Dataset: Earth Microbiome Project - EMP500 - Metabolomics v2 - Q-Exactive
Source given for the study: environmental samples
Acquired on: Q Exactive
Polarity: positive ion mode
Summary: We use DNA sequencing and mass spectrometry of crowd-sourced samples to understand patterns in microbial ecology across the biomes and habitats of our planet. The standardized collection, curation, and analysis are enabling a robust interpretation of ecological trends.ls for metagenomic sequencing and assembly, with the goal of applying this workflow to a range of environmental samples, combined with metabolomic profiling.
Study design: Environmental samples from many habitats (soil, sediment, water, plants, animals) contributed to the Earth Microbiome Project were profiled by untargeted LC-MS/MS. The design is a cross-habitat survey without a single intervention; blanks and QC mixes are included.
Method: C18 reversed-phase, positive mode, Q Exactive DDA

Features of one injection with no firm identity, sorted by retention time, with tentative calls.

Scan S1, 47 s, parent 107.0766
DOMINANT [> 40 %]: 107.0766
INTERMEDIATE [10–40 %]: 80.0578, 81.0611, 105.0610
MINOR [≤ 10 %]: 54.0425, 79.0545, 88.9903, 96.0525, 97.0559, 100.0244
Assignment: Unassigned.

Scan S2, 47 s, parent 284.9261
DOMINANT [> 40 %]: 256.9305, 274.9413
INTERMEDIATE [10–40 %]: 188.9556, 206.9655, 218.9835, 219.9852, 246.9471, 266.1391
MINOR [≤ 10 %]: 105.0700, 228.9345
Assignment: Reads as inorganic or metal-containing ion. Confidence 0.80.

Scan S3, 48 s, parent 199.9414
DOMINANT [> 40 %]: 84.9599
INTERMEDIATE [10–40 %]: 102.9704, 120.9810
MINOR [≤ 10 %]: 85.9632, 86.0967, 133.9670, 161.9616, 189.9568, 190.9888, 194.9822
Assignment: Reads as inorganic or metal-containing ion. Confidence 0.80.

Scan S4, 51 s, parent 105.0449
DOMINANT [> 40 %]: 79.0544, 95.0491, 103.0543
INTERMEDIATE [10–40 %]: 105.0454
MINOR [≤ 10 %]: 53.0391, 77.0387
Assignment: By mass alone: 77.0387 C6H5+.

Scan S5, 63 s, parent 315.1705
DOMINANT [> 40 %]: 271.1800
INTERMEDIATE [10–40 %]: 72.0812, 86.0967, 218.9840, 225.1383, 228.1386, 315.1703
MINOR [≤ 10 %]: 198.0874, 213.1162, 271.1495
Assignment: Best ion formula, uncertain: C18H23N2O3+. Confidence 0.50.
Annotated peaks: 72.0812: C4H10N+; 86.0967: C5H12N+; 225.1383: C15H17N2+ loss of C3H6O3; 228.1386: C15H18NO+ loss of C3H5NO2; 271.1800: C17H23N2O+ loss of CO2; 315.1703: C18H23N2O3+ (precursor)

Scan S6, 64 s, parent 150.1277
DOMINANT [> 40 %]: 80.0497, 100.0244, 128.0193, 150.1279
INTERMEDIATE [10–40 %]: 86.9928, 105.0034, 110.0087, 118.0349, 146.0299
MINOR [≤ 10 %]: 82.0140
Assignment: The ion is C10H16N+. This scan alone may not settle the call. Much of the strong signal is not assigned to this ion.

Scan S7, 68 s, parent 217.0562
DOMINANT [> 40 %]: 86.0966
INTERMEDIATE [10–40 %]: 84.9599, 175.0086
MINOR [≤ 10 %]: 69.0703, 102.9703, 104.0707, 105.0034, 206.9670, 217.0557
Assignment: Ranked ion formulas (unconfirmed): C9H14ClN2S+ 0.24. Precursor loses C3H6 to 175.0086.

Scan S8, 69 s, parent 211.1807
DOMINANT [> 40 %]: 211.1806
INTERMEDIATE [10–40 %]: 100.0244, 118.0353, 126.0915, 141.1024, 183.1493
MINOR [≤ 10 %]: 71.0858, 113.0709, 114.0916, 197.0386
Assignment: The ion is C12H23N2O+. Confidence 0.99.
Annotated peaks: 71.0858: C5H11+; 113.0709: C5H9N2O+ loss of C7H14; 114.0916: C6H12NO+ loss of C6H11N; 126.0915: C7H12NO+ loss of C5H11N; 141.1024: C7H13N2O+ loss of C5H10; 183.1493: C10H19N2O+ loss of C2H4; 211.1806: C12H23N2O+ (precursor)
